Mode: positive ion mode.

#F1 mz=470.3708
96.0809 : 5 C6H10N+ | 113.1075 : 3 | 114.0916 : 15 C6H12NO+ | 208.1814 : 1 | 209.1653 : 20 C12H21N2O+ | 226.1920 : 6 C12H24N3O+ | 227.1760 : 3 | 228.1600 : 5 C12H22NO3+ | 321.2646 : 2 | 322.2494 : 24 C18H32N3O2+ (C6H16N2O2 lost) | 339.2764 : 2 | 340.2604 : 3 | 435.3340 : 50 C24H43N4O3+ (H2O + NH3 lost) | 453.3446 : 100 C24H45N4O4+ (NH3 lost)
What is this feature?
[M+NH4]+ of C24H44N4O4; best candidate, uncertain: O=C1CCCCCNC(=O)CCCCCNC(=O)CCCCCNC(=O)CCCCCN1. Likely class: Lactams. Elutes at 4.4 min.
Candidates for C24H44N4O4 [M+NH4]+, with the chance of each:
- 0.63 O=C1CCCCCNC(=O)CCCCCNC(=O)CCCCCNC(=O)CCCCCN1
- 0.37 other

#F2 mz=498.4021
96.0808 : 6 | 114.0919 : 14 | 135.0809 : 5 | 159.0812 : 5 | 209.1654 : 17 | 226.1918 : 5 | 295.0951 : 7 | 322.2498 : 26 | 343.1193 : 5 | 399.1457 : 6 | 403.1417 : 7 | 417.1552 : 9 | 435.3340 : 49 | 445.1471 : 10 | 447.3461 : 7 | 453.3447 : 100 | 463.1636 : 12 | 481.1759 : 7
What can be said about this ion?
Precursor loses C2H7N to 453.3447. Low-mass fragments fit 135.0809 C9H11O+, 114.0919 C6H12NO+, 96.0808 C6H10N+. Elutes at 4.4 min.

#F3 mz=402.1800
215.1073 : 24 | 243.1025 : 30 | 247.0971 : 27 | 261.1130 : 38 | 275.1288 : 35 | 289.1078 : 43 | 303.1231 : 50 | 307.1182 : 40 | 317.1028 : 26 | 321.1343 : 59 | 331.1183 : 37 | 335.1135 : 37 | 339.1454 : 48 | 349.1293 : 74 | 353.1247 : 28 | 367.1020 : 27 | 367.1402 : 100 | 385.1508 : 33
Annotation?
Likely calcium adduct ion: CaC17H32NO7+. Elutes at 4.4 min.

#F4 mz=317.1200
81.0702 : 3 C6H9+ | 93.0701 : 3 C7H9+ | 95.0494 : 1 C6H7O+ | 95.0858 : 3 C7H11+ | 107.0858 : 2 C8H11+ | 109.0652 : 1 C7H9O+ | 119.0859 : 1 C9H11+ (C3H11NaO8 lost) | 121.0650 : 2 C8H9O+ (C4H13NaO7 lost) | 121.1016 : 1 C9H13+ (C3H9NaO8 lost) | 123.1172 : 2 C9H15+ (C3H7NaO8 lost) | 135.0807 : 2 C9H11O+ (C3H11NaO7 lost) | 163.0755 : 2 C10H11O2+ (C2H11NaO6 lost) | 173.1330 : 2 | 181.0862 : 2 C10H13O3+ (C2H9NaO5 lost) | 229.0896 : 1 | 273.0399 : 2 | 285.1232 : 3 | 317.1224 : 100 precursor
What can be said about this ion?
Ion formula probably C12H22NaO8+. This ion alone may not settle the call. Elutes at 4.4 min.

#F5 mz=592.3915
87.0443 : 11 C4H7O2+ | 89.0600 : 100 C4H9O2+ | 93.0702 : 1 | 95.0492 : 1 | 107.0707 : 1 | 113.0597 : 1 | 117.0911 : 1 | 131.0709 : 4 | 133.0863 : 77 C6H13O3+ | 150.0919 : 1 | 175.0974 : 3 | 177.1127 : 30 C8H17O4+ | 202.0825 : 6 | 221.1391 : 4 C10H21O5+ | 239.1498 : 1 | 447.3479 : 3 | 547.3328 : 11 C24H51O13+ (C2H7N lost) | 592.3917 : 12 precursor
What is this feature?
Ion C26H58NO13+, likely [M+NH4]+ of C26H54O13; structure open. Likely class: Organooxygen compounds. Elutes at 4.4 min.
Candidates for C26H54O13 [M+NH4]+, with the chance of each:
- 0.43 CCOCCOCCOCCOCCOCCOCCOCCOCCOCCOCCOCCOCCO
- 0.05 OCCOCCOCCOCCOCCOCCCCOCCOCCOCCOCCOCCOCCO
- 0.52 other

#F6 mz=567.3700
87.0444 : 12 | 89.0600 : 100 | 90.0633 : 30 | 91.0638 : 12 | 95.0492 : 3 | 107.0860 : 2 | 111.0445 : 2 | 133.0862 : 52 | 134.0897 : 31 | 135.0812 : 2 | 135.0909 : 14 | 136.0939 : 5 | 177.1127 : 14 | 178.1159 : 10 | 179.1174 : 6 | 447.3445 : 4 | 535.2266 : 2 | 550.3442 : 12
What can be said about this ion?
Precursor loses NH3 to 550.3442. Low-mass fragments fit 133.0862 C6H13O3+, 89.0600 C4H9O2+, 87.0444 C4H7O2+. Commonly read as 133.0862 (polyethylene glycol unit), 89.0600 (polyethylene glycol unit), though other structures fit. Elutes at 4.4 min.

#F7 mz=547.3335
87.0444 : 11 C4H7O2+ | 89.0600 : 100 C4H9O2+ (*CCOCCO) | 95.0492 : 1 | 107.0708 : 2 | 117.0914 : 2 | 131.0707 : 3 | 133.0863 : 56 C6H13O3+ (*CCOCCOCCO) | 175.0975 : 1 | 177.1127 : 12 C8H17O4+ (*CCOCCOCCOCCO) | 447.3486 : 2
Identity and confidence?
Likely dodecaethylene glycol, OCCOCCOCCOCCOCCOCCOCCOCCOCCOCCOCCOCCO (C24H50O13, [M+H]+). Likely class: Organooxygen compounds. Elutes at 4.4 min.
Candidates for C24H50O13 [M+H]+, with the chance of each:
- 0.84 dodecaethylene glycol, OCCOCCOCCOCCOCCOCCOCCOCCOCCOCCOCCOCCO
- 0.16 other

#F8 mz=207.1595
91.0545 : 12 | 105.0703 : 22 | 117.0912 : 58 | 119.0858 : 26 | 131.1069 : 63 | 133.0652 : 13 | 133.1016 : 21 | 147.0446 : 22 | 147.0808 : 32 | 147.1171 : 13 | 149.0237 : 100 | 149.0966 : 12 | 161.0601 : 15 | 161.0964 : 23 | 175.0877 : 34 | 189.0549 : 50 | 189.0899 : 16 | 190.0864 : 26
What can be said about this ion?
Ion C10H23O4+, likely [M+H]+ of C10H22O4; structure open. Elutes at 4.4 min.

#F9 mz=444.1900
215.1068 : 26 C14H15O2+ | 285.1125 : 36 C17H17O4+ (C3H13NO6 lost) | 299.1278 : 32 C18H19O4+ (C2H11NO6 lost) | 303.1228 : 40 C17H19O5+ (C3H11NO5 lost) | 313.1071 : 29 C18H17O5+ (C2H13NO5 lost) | 317.1023 : 27 C17H17O6+ (C3H13NO4 lost) | 317.1391 : 38 C18H21O5+ (C2H9NO5 lost) | 331.1183 : 50 C18H19O6+ (C2H11NO4 lost) | 345.1342 : 60 C19H21O6+ (CH9NO4 lost) | 349.1291 : 48 C18H21O7+ (C2H9NO3 lost) | 363.1450 : 71 C19H23O7+ (CH7NO3 lost) | 373.1288 : 38 C20H21O7+ (H9NO3 lost) | 377.1242 : 38 C19H21O8+ (CH9NO2 lost) | 381.1576 : 32 | 391.1381 : 75 C20H23O8+ (2 H2O + NH3 lost) | 395.1359 : 29 C19H23O9+ (CH7NO lost) | 409.1534 : 100 | 427.1672 : 32
What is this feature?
Ion C20H30NO10+, likely [M+NH4]+ of C20H26O10; structure open. Elutes at 4.5 min.

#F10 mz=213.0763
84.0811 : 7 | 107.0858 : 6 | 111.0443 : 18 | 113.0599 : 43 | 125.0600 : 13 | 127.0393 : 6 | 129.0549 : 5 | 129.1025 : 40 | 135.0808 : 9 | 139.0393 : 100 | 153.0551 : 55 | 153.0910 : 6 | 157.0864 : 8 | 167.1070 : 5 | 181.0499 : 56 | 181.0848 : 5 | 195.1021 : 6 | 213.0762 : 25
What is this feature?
Precursor loses CH4O to 181.0499, C2H4O2 to 153.0551. Ranked ion formulas (unconfirmed): C10H13O5+ 0.89. If right, neutral C10H12O5, [M+H]+. Assuming C10H13O5+: main product ions: 181.0499 C9H9O4+, 157.0864 C8H13O3+, 153.0551 C8H9O3+, 139.0393 C7H7O3+, 135.0808 C9H11O+, 129.0549 C6H9O3+, 127.0393 C6H7O3+, 125.0600 C7H9O2+, 113.0599 C6H9O2+, 111.0443 C6H7O2+, 107.0858 C8H11+. Elutes at 4.5 min.

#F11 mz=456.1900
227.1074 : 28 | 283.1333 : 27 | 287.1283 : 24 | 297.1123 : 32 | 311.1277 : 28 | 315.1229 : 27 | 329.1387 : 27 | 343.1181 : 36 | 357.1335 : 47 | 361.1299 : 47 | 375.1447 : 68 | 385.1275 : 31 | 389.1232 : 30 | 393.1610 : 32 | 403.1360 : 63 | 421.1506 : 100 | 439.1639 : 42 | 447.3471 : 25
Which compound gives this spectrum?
Precursor loses NH3 to 439.1639. Elutes at 4.5 min.

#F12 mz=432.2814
87.0443 : 100 C4H7O2+ | 89.0599 : 17 C4H9O2+ (*CCOCCO) | 95.0493 : 5 C6H7O+ | 113.0599 : 13 C6H9O2+ | 131.0706 : 15 C6H11O3+ | 133.0863 : 13 C6H13O3+ (*CCOCCOCCO) | 175.0972 : 12 C8H15O4+ | 273.1133 : 4 | 291.1235 : 4 | 319.1186 : 6 | 333.1345 : 6 | 337.1292 : 4 | 347.1134 : 4 | 351.1455 : 7 | 351.2040 : 5 | 365.1245 : 4 | 379.1391 : 9 | 397.1512 : 8
Identity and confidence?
Likely Nonaethylene glycol, OCCOCCOCCOCCOCCOCCOCCOCCOCCO (C18H38O10, [M+NH4]+). Likely class: Organooxygen compounds. Elutes at 4.5 min.
Candidates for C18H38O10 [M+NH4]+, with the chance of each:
- 0.74 Nonaethylene glycol, OCCOCCOCCOCCOCCOCCOCCOCCOCCO
- 0.26 other

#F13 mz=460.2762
87.0444 : 5 C4H7O2+ | 89.0600 : 39 C4H9O2+ (*CCOCCO) | 117.0549 : 100 C5H9O3+ | 131.0706 : 2 | 133.0862 : 27 C6H13O3+ (*CCOCCOCCO) | 161.0813 : 13 C7H13O4+ | 177.1127 : 9 C8H17O4+ (*CCOCCOCCOCCO) | 301.1070 : 2 | 319.1170 : 2 | 329.1016 : 2 | 361.1286 : 3 | 365.1234 : 2 | 379.1388 : 3 | 393.1156 : 2 | 407.1282 : 2 | 425.1399 : 3 | 443.2435 : 5 | 447.3488 : 2
Which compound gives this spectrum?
Likely COC(=O)COCCOCCOCCOCCOCCOCCOCCOCCO (C19H38O11, [M+NH4]+). Likely class: Carboxylic acids and derivatives. Elutes at 4.6 min.
Candidates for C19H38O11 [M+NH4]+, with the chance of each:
- 0.72 COC(=O)COCCOCCOCCOCCOCCOCCOCCOCCO
- 0.05 O=C(O)CCOCCOCCOCCOCCOCCOCCOCCOCCO
- 0.23 other

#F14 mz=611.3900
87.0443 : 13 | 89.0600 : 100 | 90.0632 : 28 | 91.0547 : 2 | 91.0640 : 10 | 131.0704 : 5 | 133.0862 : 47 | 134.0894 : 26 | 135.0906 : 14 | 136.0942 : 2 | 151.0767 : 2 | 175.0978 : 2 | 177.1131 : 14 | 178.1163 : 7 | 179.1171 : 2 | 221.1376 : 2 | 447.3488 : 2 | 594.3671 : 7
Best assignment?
Low-mass fragments fit 133.0862 C6H13O3+, 131.0704 C6H11O3+, 89.0600 C4H9O2+, 87.0443 C4H7O2+. Commonly read as 133.0862 (polyethylene glycol unit), 89.0600 (polyethylene glycol unit), though other structures fit. Elutes at 4.6 min.

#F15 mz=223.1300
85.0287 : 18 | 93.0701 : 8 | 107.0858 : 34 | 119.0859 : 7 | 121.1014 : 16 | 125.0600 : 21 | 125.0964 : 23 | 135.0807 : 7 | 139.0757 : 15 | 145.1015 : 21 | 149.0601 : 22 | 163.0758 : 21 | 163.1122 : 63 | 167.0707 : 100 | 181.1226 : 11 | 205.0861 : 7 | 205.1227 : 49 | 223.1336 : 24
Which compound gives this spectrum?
Low-mass fragments fit 125.0964 C8H13O+, 85.0287 C4H5O2+. Elutes at 4.7 min.

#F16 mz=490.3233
87.0444 : 8 C4H7O2+ | 89.0600 : 85 C4H9O2+ | 95.0494 : 5 C6H7O+ | 103.0756 : 100 C5H11O2+ (*CCOCCOC) | 133.0862 : 64 C6H13O3+ | 147.1020 : 41 C7H15O3+ (*CCOCCOCCOC) | 155.0707 : 5 C8H11O3+ | 177.1126 : 21 C8H17O4+ | 221.1387 : 4 C10H21O5+ | 377.1212 : 7 | 391.1387 : 6 | 395.1359 : 4 | 409.1502 : 5 | 419.1339 : 4 | 437.1403 : 6 | 447.3469 : 6 | 455.1538 : 4 | 473.2975 : 14 C21H45O11+ (NH3 lost)
What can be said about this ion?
Likely COCCOCCOCCOCCOCCOCCOCCOCCOCCOCCO (C21H44O11, [M+NH4]+). Likely class: Organooxygen compounds. Elutes at 4.7 min.
Candidates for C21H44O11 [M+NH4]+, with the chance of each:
- 0.73 COCCOCCOCCOCCOCCOCCOCCOCCOCCOCCO
- 0.27 other

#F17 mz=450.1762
109.0649 : 15 C7H9O+ | 137.0603 : 15 C8H9O2+ | 221.0976 : 20 | 235.0779 : 18 | 239.1075 : 84 C16H15O2+ | 246.0891 : 16 C14H14O4+• | 251.1088 : 18 | 253.1233 : 76 C17H17O2+ (C5H11NO7 lost) | 266.1194 : 17 | 294.1128 : 100 | 313.1069 : 30 C18H17O5+ (C4H11NO4 lost) | 322.1076 : 20 C19H16NO4+ (C3H12O5 lost) | 371.1136 : 56 C20H19O7+ (C2H9NO2 lost) | 386.1247 : 42 C20H20NO7+ (C2H8O2 lost) | 400.1399 : 15 C21H22NO7+ (CH6O2 lost) | 414.1589 : 19 | 418.1512 : 17 C21H24NO8+ (CH4O lost) | 432.1697 : 27
Best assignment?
Ion formula probably C22H28NO9+. A better scan would help confirm this. Elutes at 4.7 min.

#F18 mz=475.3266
87.0443 : 3 C4H7O2+ | 89.0602 : 4 | 95.0494 : 3 C6H7O+ | 103.0392 : 22 C4H7O3+ | 103.0755 : 4 C5H11O2+ | 104.0425 : 6 | 109.0651 : 3 C7H9O+ | 113.0599 : 2 C6H9O2+ | 117.0549 : 43 C5H9O3+ | 118.0582 : 15 | 127.0757 : 6 C7H11O2+ | 128.0790 : 2 | 133.0863 : 3 | 161.0815 : 4 | 162.0849 : 3 | 440.1648 : 2 | 447.3477 : 3 | 475.3272 : 100 precursor
What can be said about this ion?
Ion C24H44N4NaO4+, likely [M+Na]+ of C24H44N4O4; structure open. This ion alone may not settle the call. Elutes at 4.7 min.

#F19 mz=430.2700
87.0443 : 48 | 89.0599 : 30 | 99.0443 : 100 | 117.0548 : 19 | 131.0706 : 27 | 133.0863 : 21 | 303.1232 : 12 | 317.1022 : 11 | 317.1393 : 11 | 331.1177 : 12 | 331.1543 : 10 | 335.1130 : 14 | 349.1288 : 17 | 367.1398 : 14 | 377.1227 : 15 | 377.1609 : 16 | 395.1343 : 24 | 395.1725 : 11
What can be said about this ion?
Low-mass fragments fit 133.0863 C6H13O3+, 131.0706 C6H11O3+, 117.0548 C5H9O3+, 99.0443 C5H7O2+, 89.0599 C4H9O2+, 87.0443 C4H7O2+. Commonly read as 133.0863 (polyethylene glycol unit), 89.0599 (polyethylene glycol unit), though other structures fit. Elutes at 4.7 min.

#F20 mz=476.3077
87.0444 : 100 C4H7O2+ | 89.0600 : 21 C4H9O2+ (*CCOCCO) | 95.0494 : 7 C6H7O+ | 97.0651 : 3 | 109.0651 : 2 | 113.0600 : 17 C6H9O2+ | 117.0914 : 3 | 131.0707 : 17 C6H11O3+ | 133.0863 : 14 C6H13O3+ (*CCOCCOCCO) | 157.0867 : 4 C8H13O3+ | 175.0974 : 6 C8H15O4+ | 177.1132 : 4 C8H17O4+ (*CCOCCOCCOCCO) | 201.1131 : 4 | 219.1230 : 7 C10H19O5+ | 395.1332 : 2 | 395.2266 : 4 C18H35O9+ (C2H11NO2 lost) | 423.1725 : 2 | 447.3483 : 3
Identity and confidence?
Likely decaethylene glycol, OCCOCCOCCOCCOCCOCCOCCOCCOCCOCCO (C20H42O11, [M+NH4]+). Likely class: Organooxygen compounds. Elutes at 4.7 min.
Candidates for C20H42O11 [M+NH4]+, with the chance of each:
- 0.72 decaethylene glycol, OCCOCCOCCOCCOCCOCCOCCOCCOCCOCCO
- 0.03 COC(COCCOCCOCCOCCOCCOCCOCCOCCO)OC
- 0.25 other

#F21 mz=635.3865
81.0337 : 3 | 87.0444 : 15 C4H7O2+ | 89.0600 : 100 C4H9O2+ (*CCOCCO) | 93.0700 : 3 | 95.0497 : 3 | 111.0446 : 3 | 120.0809 : 3 | 124.0760 : 3 | 125.0603 : 4 | 131.0711 : 4 | 133.0863 : 62 C6H13O3+ (*CCOCCOCCO) | 137.0602 : 3 | 177.1130 : 14 C8H17O4+ (*CCOCCOCCOCCO) | 263.3131 : 3 | 423.1585 : 3 | 447.3498 : 5 | 481.0630 : 3 | 558.2023 : 3
Identity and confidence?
Likely HO-PEG14-OH, OCCOCCOCCOCCOCCOCCOCCOCCOCCOCCOCCOCCOCCOCCO (C28H58O15, [M+H]+). Likely class: Organooxygen compounds. Elutes at 4.7 min.
Candidates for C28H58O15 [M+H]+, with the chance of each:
- 0.81 HO-PEG14-OH, OCCOCCOCCOCCOCCOCCOCCOCCOCCOCCOCCOCCOCCOCCO
- 0.19 other

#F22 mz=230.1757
84.0810 : 2 | 95.0857 : 2 | 112.1124 : 29 C7H14N+ (C5H10O3 lost) | 130.1230 : 32 C7H16NO+ (*N1CCCCC1CCO) | 138.0917 : 2 | 166.0865 : 2 | 174.1129 : 100 C8H16NO3+ (*OC(=O)N1CCCCC1CCO) | 230.1754 : 38 precursor
Annotation?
Likely Icaridin, CCC(C)OC(=O)N1CCCCC1CCO (C12H23NO3, [M+H]+). Likely class: Piperidines. Elutes at 4.8 min.
Candidates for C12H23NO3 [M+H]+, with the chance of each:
- 0.81 Icaridin, CCC(C)OC(=O)N1CCCCC1CCO
- 0.19 other

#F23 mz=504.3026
87.0443 : 4 C4H7O2+ | 89.0600 : 36 C4H9O2+ (*CCOCCO) | 117.0549 : 100 C5H9O3+ | 131.0707 : 1 | 133.0863 : 25 C6H13O3+ (*CCOCCOCCO) | 161.0813 : 11 C7H13O4+ | 177.1126 : 7 C8H17O4+ (*CCOCCOCCOCCO) | 221.1383 : 1 | 249.1338 : 1 | 487.2752 : 4 C21H43O12+ (NH3 lost) | 504.2976 : 1 precursor
Identity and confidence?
Likely COC(=O)COCCOCCOCCOCCOCCOCCOCCOCCOCCO (C21H42O12, [M+NH4]+). Likely class: Carboxylic acids and derivatives. Elutes at 4.8 min.
Candidates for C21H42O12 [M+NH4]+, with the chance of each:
- 0.79 COC(=O)COCCOCCOCCOCCOCCOCCOCCOCCOCCO
- 0.21 other

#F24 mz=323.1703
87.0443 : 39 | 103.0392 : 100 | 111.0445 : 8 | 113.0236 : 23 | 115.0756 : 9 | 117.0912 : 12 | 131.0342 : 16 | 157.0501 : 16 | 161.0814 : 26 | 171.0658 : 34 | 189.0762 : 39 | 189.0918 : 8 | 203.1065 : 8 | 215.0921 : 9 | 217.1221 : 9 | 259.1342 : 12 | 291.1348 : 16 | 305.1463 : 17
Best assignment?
Ranked ion formulas (unconfirmed): C14H27O8+ 0.71. If right, neutral C14H26O8, [M+H]+. Assuming C14H27O8+: peaks explained: 203.1065 C13H15O2+, 189.0918 C12H13O2+, 189.0762 C8H13O5+, 171.0658 C8H11O4+, 161.0814 C7H13O4+, 157.0501 C7H9O4+, 131.0342 C5H7O4+, 117.0912 C6H13O2+, 115.0756 C6H11O2+, 113.0236 C5H5O3+, 111.0445 C6H7O2+, 103.0392 C4H7O3+, 87.0443 C4H7O2+. Elutes at 4.8 min.

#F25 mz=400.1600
127.0757 : 54 C7H11O2+ | 259.0964 : 34 C15H15O4+ (C3H11NO5 lost) | 273.1128 : 34 C16H17O4+ (C2H9NO5 lost) | 287.1283 : 41 C17H19O4+ (CH7NO5 lost) | 291.1231 : 37 C16H19O5+ (C2H7NO4 lost) | 301.1437 : 53 | 305.1023 : 46 C16H17O6+ (C2H9NO3 lost) | 305.1388 : 41 C17H21O5+ (CH5NO4 lost) | 319.1183 : 60 C17H19O6+ (CH7NO3 lost) | 319.1548 : 54 | 329.1392 : 35 | 337.1288 : 52 C17H21O7+ (CH5NO2 lost) | 347.1126 : 45 C18H19O7+ (2 H2O + NH3 lost) | 347.1498 : 75 | 365.1235 : 98 C18H21O8+ (H2O + NH3 lost) | 365.1613 : 100 | 383.1340 : 59 C18H23O9+ (NH3 lost) | 383.1722 : 40
Best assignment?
Ion C18H26NO9+, likely [M+NH4]+ of C18H22O9; structure open. Elutes at 4.8 min.

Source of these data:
Source given for the study: environmental samples
Mass spectrometer: Q Exactive
Setting: coral reef, Moorea
Extract: solid-phase extraction (PPL)
Material: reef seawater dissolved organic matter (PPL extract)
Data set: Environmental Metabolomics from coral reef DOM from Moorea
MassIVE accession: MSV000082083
